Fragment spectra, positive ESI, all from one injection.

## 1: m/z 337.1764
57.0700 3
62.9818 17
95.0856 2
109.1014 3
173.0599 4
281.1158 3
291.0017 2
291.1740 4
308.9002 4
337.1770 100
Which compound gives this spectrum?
Ion formula probably C20H26NaO3+. A better scan would help confirm this. Observed at 1163 s.

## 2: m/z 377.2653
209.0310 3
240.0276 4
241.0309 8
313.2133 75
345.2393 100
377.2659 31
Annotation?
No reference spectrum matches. Formula candidates: C18H37N2O6+ (score 0.85, explains 70%). If right, neutral C18H36N2O6, [M+H]+. Under C18H37N2O6+: fragment formulas: 345.2393 C17H33N2O5+, 313.2133 C16H29N2O4+. Neutral losses: CH4O to 345.2393. Observed at 1167 s.

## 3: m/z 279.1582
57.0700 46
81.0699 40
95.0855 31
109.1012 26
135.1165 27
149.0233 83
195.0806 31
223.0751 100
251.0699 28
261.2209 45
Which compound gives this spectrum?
Ion formula probably C16H23O4+. Observed at 1168 s.
Peaks:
  195.0806: C14H11O+ loss of C2H12O3
  149.0233: C8H5O3+
  135.1165: C10H15+
  109.1012: C8H13+
  95.0855: C7H11+
  81.0699: C6H9+
  57.0700: C4H9+
Ranked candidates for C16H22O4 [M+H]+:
  Diisobutyl phthalate, CC(C)COC(=O)c1ccccc1C(=O)OCC(C)C 24%
  not listed 76%

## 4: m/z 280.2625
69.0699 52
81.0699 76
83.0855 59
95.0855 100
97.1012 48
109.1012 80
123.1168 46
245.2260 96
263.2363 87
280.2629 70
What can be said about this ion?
A weak lead: FA 18:2 amide, C18H33NO, [M+H]+. Observed at 1169 s.
Peaks:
  280.2629: precursor
  263.2363: C18H31O+ loss of NH3
  245.2260: C18H29+ loss of H2O + NH3
  123.1168: C9H15+
  109.1012: C8H13+
  97.1012: C7H13+
  95.0855: C7H11+
  83.0855: C6H11+
  81.0699: C6H9+
  69.0699: C5H9+

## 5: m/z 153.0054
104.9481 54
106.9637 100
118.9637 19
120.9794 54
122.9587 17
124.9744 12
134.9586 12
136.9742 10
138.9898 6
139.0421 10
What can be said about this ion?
Reads as inorganic or metal-containing ion. Observed at 1170 s.

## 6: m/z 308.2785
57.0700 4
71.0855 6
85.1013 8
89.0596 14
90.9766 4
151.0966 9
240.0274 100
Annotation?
Ion formula probably C16H38NO4+. Another ion of the same compound would help confirm this. Much of the strong signal is not assigned to this ion. Observed at 1171 s.

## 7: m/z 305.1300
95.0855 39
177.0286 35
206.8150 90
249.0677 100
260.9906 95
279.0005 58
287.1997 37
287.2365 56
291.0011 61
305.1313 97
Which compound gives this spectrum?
Composition C12H27NaO3PS+; not identified further. Another ion of the same compound would help confirm this. Observed at 1172 s.

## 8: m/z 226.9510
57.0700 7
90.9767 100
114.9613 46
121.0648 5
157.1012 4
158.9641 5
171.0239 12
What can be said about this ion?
Reads as salt cluster ion (C3H3O6Na4+). Observed at 1173 s.

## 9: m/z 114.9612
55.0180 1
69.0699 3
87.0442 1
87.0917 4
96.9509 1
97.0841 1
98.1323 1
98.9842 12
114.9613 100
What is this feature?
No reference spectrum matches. Formula: undetermined. Observed at 1174 s.

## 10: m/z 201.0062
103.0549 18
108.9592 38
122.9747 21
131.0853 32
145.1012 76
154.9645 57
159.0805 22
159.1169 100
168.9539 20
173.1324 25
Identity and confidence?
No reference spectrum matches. Formula: undetermined. Neutral losses: C2H6O to 154.9645. Observed at 1174 s.

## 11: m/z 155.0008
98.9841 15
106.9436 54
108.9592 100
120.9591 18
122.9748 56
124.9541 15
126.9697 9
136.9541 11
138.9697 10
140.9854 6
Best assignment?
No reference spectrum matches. Formula: undetermined. Neutral losses: CH4O to 122.9748, C2H6O to 108.9592. Observed at 1175 s.

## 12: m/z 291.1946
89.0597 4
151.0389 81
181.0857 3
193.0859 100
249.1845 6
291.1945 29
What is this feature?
Ion formula probably C18H27O3+. A better scan would help confirm this. Observed at 1177 s.
Peaks:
  291.1945: precursor
  249.1845: C16H25O2+ loss of C2H2O
  193.0859: C11H13O3+ loss of C7H14
  151.0389: C8H7O3+

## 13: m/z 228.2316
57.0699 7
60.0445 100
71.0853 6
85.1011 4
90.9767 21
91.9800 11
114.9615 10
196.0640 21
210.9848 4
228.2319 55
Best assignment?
Likely formula C14H29NO ([M+H]+, ion C14H30NO+). Observed at 1177 s.
Peaks:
  228.2319: precursor
  85.1011: C6H13+
  71.0853: C5H11+
  60.0445: C2H6NO+
  57.0699: C4H9+
Ranked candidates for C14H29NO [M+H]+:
  N-dodecylacetamide, CCCCCCCCCCCCNC(C)=O 28%
  not listed 72%

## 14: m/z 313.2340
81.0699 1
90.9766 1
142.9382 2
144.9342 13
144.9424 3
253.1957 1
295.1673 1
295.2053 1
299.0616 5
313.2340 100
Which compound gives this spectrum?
Composition C16H34NaO4+; not identified further. Another ion of the same compound would help confirm this. Observed at 1178 s.

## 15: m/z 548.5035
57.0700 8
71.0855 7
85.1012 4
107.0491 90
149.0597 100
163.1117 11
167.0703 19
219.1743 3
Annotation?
Likely Irganox 1076, CCCCCCCCCCCCCCCCCCOC(=O)CCc1cc(C(C)(C)C)c(O)c(C(C)(C)C)c1 or a close isomer (C35H62O3, [M+NH4]+). Likely class: Fatty Acyls. Observed at 1179 s.
Peaks:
  167.0703: C9H11O3+
  163.1117: C11H15O+
  149.0597: C9H9O2+
  107.0491: C7H7O+
  85.1012: C6H13+
  71.0855: C5H11+
  57.0700: C4H9+
Ranked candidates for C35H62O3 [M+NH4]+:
  Irganox 1076, CCCCCCCCCCCCCCCCCCOC(=O)CCc1cc(C(C)(C)C)c(O)c(C(C)(C)C)c1 75%
  not listed 25%

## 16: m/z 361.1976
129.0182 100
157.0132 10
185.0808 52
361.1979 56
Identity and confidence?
Likely formula C19H30O5 ([M+Na]+, ion C19H30NaO5+). A better scan would help confirm this. Observed at 1180 s.
Peaks:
  361.1979: precursor
  185.0808: C9H13O4+
  157.0132: C6H5O5+
  129.0182: C5H5O4+
Ranked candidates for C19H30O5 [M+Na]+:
  idebenone, COC1=C(OC)C(=O)C(CCCCCCCCCCO)=C(C)C1=O 23%
  CC(=O)C1(C)CCC2CC(C)(C(=O)CO)CCC2(C)C1CC(=O)O 5%
  CC1(C(=O)O)CCC2C(CCC3CC(O)CCC32C)C1CC(=O)O 3%
  not listed 69%

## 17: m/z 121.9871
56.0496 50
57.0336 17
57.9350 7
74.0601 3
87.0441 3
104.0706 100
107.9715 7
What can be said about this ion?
Reads as inorganic or metal-containing ion. A better scan would help confirm this. Observed at 1180 s.

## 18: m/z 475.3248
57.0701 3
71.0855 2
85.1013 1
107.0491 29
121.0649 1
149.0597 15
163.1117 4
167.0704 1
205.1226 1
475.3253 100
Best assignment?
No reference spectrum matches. Formula candidates: C25H47O8+ (score 0.43, explains 92%). Fragments with one fitting formula: 71.0855 C5H11+, 57.0701 C4H9+. Observed at 1180 s.

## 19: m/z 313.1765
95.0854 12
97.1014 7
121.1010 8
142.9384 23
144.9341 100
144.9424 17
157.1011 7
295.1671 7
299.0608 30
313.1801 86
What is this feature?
Ion formula probably C18H26NaO3+. Another ion of the same compound would help confirm this. Observed at 1180 s.

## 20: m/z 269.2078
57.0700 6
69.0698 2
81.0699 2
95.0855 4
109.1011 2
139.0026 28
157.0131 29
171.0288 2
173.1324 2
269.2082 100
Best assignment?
Ion formula probably C14H30NaO3+. Another ion of the same compound would help confirm this. Observed at 1181 s.

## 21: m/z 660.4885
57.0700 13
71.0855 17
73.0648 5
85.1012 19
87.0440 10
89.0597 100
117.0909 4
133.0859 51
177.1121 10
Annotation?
[M+NH4]+ of C32H66O12; a weak lead is CCCCCCCCCCOCCOCCOCCOCCOCCOCCOCCOCCOCCOCCOCCO or something close to it. Likely class: Organooxygen compounds. Observed at 1182 s.
Peaks:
  177.1121: C8H17O4+
  133.0859: C6H13O3+
  117.0909: C6H13O2+
  89.0597: C4H9O2+
  87.0440: C4H7O2+
  85.1012: C6H13+
  73.0648: C4H9O+
  71.0855: C5H11+
  57.0700: C4H9+
Ranked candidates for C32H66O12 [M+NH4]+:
  CCCCCCCCCCOCCOCCOCCOCCOCCOCCOCCOCCOCCOCCOCCO 61%
  not listed 39%

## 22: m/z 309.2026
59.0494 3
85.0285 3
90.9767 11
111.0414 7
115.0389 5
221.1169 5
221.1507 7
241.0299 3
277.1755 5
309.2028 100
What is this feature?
Ion formula probably C16H30NaO4+. Observed at 1182 s.
Peaks:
  309.2028: precursor
  277.1755: C15H26NaO3+ loss of CH4O
  221.1507: C12H22NaO2+ loss of C4H8O2
  115.0389: C5H7O3+
  111.0414: C4H8NaO2+
  85.0285: C4H5O2+
  59.0494: C3H7O+

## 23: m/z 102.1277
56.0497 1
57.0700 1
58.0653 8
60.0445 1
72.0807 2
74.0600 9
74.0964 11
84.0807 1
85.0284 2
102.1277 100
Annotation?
[M+H]+ of C6H15N; best candidate, uncertain: Triethylamine, CCN(CC)CC. Likely class: Organonitrogen compounds. Observed at 1182 s.
Peaks:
  102.1277: precursor
  74.0964: C4H12N+ loss of C2H4
  72.0807: C4H10N+ loss of C2H6
  58.0653: C3H8N+ loss of C3H8
  57.0700: C4H9+ loss of C2H7N
Ranked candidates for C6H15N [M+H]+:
  Triethylamine, CCN(CC)CC 56%
  not listed 44%

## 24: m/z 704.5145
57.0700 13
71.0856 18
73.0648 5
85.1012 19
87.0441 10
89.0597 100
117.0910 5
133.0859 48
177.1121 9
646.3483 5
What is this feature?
[M+NH4]+ of C34H70O13; a weak lead is CCCCCCCCCCOCCOCCOCCOCCOCCOCCOCCOCCOCCOCCOCCOCCO or something close to it. Likely class: Organooxygen compounds. Observed at 1182 s.
Peaks:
  177.1121: C8H17O4+
  133.0859: C6H13O3+
  117.0910: C6H13O2+
  89.0597: C4H9O2+
  87.0441: C4H7O2+
  85.1012: C6H13+
  73.0648: C4H9O+
  71.0856: C5H11+
  57.0700: C4H9+
Ranked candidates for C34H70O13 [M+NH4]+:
  CCCCCCCCCCOCCOCCOCCOCCOCCOCCOCCOCCOCCOCCOCCOCCO 58%
  not listed 42%

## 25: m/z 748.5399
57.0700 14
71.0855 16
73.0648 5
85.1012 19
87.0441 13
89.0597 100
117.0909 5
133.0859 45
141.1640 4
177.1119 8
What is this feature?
[M+NH4]+ of C36H74O14; a weak lead is CCCCCCCCCCOCCOCCOCCOCCOCCOCCOCCOCCOCCOCCOCCOCCOCCO or something close to it. Likely class: Organooxygen compounds. Observed at 1182 s.
Peaks:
  177.1119: C8H17O4+
  133.0859: C6H13O3+
  117.0909: C6H13O2+
  89.0597: C4H9O2+
  87.0441: C4H7O2+
  85.1012: C6H13+
  73.0648: C4H9O+
  71.0855: C5H11+
  57.0700: C4H9+
Ranked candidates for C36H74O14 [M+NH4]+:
  CCCCCCCCCCOCCOCCOCCOCCOCCOCCOCCOCCOCCOCCOCCOCCOCCO 61%
  not listed 39%

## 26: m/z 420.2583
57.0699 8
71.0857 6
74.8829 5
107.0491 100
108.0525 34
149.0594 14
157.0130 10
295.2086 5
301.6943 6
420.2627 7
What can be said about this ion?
[M+NH4]+ of C20H34O8; best candidate, uncertain: OCCOCCOCCOCCOCCOCCOCCOc1ccccc1. Likely class: Phenol ethers. A better scan would help confirm this. Observed at 1183 s.
Peaks:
  420.2627: precursor
  157.0130: C6H5O5+
  149.0594: C9H9O2+
  107.0491: C7H7O+
  71.0857: C5H11+
  57.0699: C4H9+
Ranked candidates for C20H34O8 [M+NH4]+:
  OCCOCCOCCOCCOCCOCCOCCOc1ccccc1 68%
  not listed 32%

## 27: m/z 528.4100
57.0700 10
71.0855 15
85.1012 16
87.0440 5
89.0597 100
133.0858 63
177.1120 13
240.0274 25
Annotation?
Likely CCCCCCCCCCOCCOCCOCCOCCOCCOCCOCCOCCO or a close isomer (C26H54O9, [M+NH4]+). Likely class: Organooxygen compounds. Observed at 1183 s.
Peaks:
  177.1120: C8H17O4+
  133.0858: C6H13O3+
  89.0597: C4H9O2+
  87.0440: C4H7O2+
  85.1012: C6H13+
  71.0855: C5H11+
  57.0700: C4H9+
Ranked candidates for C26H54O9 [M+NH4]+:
  CCCCCCCCCCOCCOCCOCCOCCOCCOCCOCCOCCO 70%
  not listed 30%

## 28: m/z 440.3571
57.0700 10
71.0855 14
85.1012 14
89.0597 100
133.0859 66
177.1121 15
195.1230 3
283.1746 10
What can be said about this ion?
[M+NH4]+ of C22H46O7; a weak lead is CCCCCCCCCCOCCOCCOCCOCCOCCOCCO or something close to it. Likely class: Organooxygen compounds. Observed at 1183 s.
Peaks:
  283.1746: C12H27O7+
  177.1121: C8H17O4+
  133.0859: C6H13O3+
  89.0597: C4H9O2+
  85.1012: C6H13+
  71.0855: C5H11+
  57.0700: C4H9+
Ranked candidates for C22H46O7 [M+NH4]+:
  CCCCCCCCCCOCCOCCOCCOCCOCCOCCO 63%
  CC(C)CCCCCCCOCCOCCOCCOCCOCCOCCO 6%
  not listed 31%

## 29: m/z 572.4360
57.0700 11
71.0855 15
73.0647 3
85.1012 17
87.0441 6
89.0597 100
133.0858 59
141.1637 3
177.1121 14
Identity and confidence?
[M+NH4]+ of C28H58O10; a weak lead is CCCCCCCCCCOCCOCCOCCOCCOCCOCCOCCOCCOCCO or something close to it. Likely class: Organooxygen compounds. Observed at 1183 s.
Peaks:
  177.1121: C8H17O4+
  133.0858: C6H13O3+
  89.0597: C4H9O2+
  87.0441: C4H7O2+
  85.1012: C6H13+
  71.0855: C5H11+
  57.0700: C4H9+
Ranked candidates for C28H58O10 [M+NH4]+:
  CCCCCCCCCCOCCOCCOCCOCCOCCOCCOCCOCCOCCO 54%
  CC(C)CCCCCCCOCCOCCOCCOCCOCCOCCOCCOCCOCCO 4%
  not listed 42%

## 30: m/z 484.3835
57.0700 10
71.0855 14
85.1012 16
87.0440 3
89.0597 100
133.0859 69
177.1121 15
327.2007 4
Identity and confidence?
[M+NH4]+ of C24H50O8; a weak lead is CCCCCCCCCCOCCOCCOCCOCCOCCOCCOCCO or something close to it. Likely class: Organooxygen compounds. Observed at 1183 s.
Peaks:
  177.1121: C8H17O4+
  133.0859: C6H13O3+
  89.0597: C4H9O2+
  85.1012: C6H13+
  71.0855: C5H11+
  57.0700: C4H9+
Ranked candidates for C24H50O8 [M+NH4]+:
  CCCCCCCCCCOCCOCCOCCOCCOCCOCCOCCO 67%
  not listed 33%

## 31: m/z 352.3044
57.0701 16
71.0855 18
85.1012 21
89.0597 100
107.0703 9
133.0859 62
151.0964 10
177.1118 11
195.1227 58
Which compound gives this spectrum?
[M+NH4]+ of C18H38O5; a weak lead is 2-[2-[2-(2-decoxyethoxy)ethoxy]ethoxy]ethanol, CCCCCCCCCCOCCOCCOCCOCCO or something close to it. Likely class: Organooxygen compounds. Observed at 1184 s.
Peaks:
  195.1227: C8H19O5+
  151.0964: C6H15O4+
  107.0703: C4H11O3+
  85.1012: C6H13+
  71.0855: C5H11+
  57.0701: C4H9+
Ranked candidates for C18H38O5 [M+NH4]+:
  2-[2-[2-(2-decoxyethoxy)ethoxy]ethoxy]ethanol, CCCCCCCCCCOCCOCCOCCOCCO 58%
  2-[2-[2-[2-(8-methylnonoxy)ethoxy]ethoxy]ethoxy]ethanol, CC(C)CCCCCCCOCCOCCOCCOCCO 8%
  not listed 34%

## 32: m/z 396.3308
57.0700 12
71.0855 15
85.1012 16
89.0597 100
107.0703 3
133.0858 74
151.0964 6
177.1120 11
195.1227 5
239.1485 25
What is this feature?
[M+NH4]+ of C20H42O6; a weak lead is 2-[2-[2-[2-(2-decoxyethoxy)ethoxy]ethoxy]ethoxy]ethanol, CCCCCCCCCCOCCOCCOCCOCCOCCO or something close to it. Likely class: Organooxygen compounds. Observed at 1184 s.
Peaks:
  239.1485: C10H23O6+
  195.1227: C8H19O5+
  177.1120: C8H17O4+
  151.0964: C6H15O4+
  133.0858: C6H13O3+
  89.0597: C4H9O2+
  85.1012: C6H13+
  71.0855: C5H11+
  57.0700: C4H9+
Ranked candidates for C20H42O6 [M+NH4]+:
  2-[2-[2-[2-(2-decoxyethoxy)ethoxy]ethoxy]ethoxy]ethanol, CCCCCCCCCCOCCOCCOCCOCCOCCO 52%
  CCCCC(C)CCCCOCCOCCOCCOCCOCCO 6%
  CCCCCCC(C)CCOCCOCCOCCOCCOCCO 5%
  CC(C)CCCCCCCOCCOCCOCCOCCOCCO 4%
  CCCCCC(C)CCCOCCOCCOCCOCCOCCO 4%
  not listed 29%

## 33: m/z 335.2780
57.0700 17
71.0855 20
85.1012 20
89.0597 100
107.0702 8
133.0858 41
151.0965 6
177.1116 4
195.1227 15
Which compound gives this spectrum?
[M+H]+ of C18H38O5; a weak lead is 2-[2-[2-(2-decoxyethoxy)ethoxy]ethoxy]ethanol, CCCCCCCCCCOCCOCCOCCOCCO or something close to it. Likely class: Organooxygen compounds. Observed at 1185 s.
Peaks:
  195.1227: C8H19O5+
  151.0965: C6H15O4+
  107.0702: C4H11O3+
  85.1012: C6H13+
  71.0855: C5H11+
  57.0700: C4H9+
Ranked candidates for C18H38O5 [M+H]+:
  2-[2-[2-(2-decoxyethoxy)ethoxy]ethoxy]ethanol, CCCCCCCCCCOCCOCCOCCOCCO 70%
  not listed 30%

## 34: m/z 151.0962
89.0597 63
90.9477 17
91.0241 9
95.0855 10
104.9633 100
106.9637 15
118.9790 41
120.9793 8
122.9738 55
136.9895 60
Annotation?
Likely formula C6H14O4 ([M+H]+, ion C6H15O4+). Much of the strong signal is not assigned to this ion. Observed at 1185 s.

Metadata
Mass spectrometer: Q Exactive HF
Extract: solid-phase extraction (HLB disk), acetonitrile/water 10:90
Setting: river, Luxembourg monitoring
Method: LC-HRMS Q Exactive HF, positive mode
Material: river surface water
Data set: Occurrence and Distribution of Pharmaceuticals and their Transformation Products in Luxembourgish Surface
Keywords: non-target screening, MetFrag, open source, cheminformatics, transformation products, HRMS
